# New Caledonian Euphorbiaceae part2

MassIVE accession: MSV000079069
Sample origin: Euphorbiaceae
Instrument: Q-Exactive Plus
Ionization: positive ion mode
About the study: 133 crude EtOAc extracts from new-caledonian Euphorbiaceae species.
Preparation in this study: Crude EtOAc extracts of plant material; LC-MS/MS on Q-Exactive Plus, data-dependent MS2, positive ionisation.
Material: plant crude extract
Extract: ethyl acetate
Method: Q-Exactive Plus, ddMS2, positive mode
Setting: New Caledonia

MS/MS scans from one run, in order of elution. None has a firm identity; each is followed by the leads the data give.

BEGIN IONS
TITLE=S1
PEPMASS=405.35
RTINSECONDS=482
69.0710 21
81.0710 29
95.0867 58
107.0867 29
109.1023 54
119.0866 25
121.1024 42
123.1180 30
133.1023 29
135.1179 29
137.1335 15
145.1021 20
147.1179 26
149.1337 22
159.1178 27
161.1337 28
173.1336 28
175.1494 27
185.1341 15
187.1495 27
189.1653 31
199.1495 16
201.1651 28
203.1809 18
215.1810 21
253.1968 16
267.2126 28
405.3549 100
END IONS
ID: Fragments with one fitting formula: 137.1335 C10H17+.

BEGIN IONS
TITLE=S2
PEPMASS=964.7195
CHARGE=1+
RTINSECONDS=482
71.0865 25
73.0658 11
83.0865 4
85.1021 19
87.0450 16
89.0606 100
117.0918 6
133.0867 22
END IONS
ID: Fragments with one fitting formula: 117.0918 C6H13O2+, 89.0606 C4H9O2+, 87.0450 C4H7O2+, 85.1021 C6H13+.

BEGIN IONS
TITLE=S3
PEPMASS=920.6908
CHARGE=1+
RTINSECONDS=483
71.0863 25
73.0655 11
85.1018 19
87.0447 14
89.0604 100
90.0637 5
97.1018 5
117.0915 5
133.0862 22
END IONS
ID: Fragments with one fitting formula: 117.0915 C6H13O2+, 89.0604 C4H9O2+, 87.0447 C4H7O2+, 85.1018 C6H13+, 73.0655 C4H9O+, 71.0863 C5H11+.

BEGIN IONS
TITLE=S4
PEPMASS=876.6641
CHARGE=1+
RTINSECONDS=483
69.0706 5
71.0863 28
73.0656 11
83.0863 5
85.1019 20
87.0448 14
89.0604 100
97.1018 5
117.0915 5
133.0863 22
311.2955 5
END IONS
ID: Fragments with one fitting formula: 89.0604 C4H9O2+, 87.0448 C4H7O2+, 85.1019 C6H13+, 73.0656 C4H9O+, 71.0863 C5H11+.

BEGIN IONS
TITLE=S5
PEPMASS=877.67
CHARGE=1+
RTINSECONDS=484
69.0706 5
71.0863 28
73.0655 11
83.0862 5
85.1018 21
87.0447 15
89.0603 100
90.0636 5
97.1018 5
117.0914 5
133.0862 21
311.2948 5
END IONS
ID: Tentative composition C44H94NO15+. What was isolated is the M+1 isotope of that ion. Estimated probability 0.51.

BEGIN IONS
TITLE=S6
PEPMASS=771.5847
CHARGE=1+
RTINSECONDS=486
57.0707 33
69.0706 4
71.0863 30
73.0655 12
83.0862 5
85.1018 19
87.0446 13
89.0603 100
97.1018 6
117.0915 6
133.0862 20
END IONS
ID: Fragments with one fitting formula: 117.0915 C6H13O2+, 97.1018 C7H13+, 89.0603 C4H9O2+, 87.0446 C4H7O2+, 85.1018 C6H13+, 73.0655 C4H9O+, 71.0863 C5H11+, 57.0707 C4H9+.

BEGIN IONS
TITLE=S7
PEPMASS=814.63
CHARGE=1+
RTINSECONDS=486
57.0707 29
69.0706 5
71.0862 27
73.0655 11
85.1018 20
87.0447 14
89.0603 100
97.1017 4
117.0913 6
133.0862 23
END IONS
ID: Fragments with one fitting formula: 117.0913 C6H13O2+, 89.0603 C4H9O2+, 87.0447 C4H7O2+, 85.1018 C6H13+, 73.0655 C4H9O+, 71.0862 C5H11+, 69.0706 C5H9+, 57.0707 C4H9+.

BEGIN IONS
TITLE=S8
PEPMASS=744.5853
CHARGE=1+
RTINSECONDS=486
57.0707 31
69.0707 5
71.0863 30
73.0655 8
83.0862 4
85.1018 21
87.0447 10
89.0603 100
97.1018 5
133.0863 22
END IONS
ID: Fragments with one fitting formula: 97.1018 C7H13+, 89.0603 C4H9O2+, 87.0447 C4H7O2+, 85.1018 C6H13+, 73.0655 C4H9O+, 71.0863 C5H11+, 69.0707 C5H9+, 57.0707 C4H9+.
